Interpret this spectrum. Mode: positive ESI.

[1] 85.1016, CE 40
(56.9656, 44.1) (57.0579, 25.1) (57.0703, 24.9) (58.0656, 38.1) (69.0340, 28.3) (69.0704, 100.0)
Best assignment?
By mass alone: 69.0704 C5H9+, 57.0703 C4H9+. No confident formula. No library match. The spectrum may be mixed. Retention 264 s.

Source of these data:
Source: Homo sapiens
Acquired on: Thermo Orbitrap Exploris 120
Method: positive ion mode, C18
Material: whole blood
Run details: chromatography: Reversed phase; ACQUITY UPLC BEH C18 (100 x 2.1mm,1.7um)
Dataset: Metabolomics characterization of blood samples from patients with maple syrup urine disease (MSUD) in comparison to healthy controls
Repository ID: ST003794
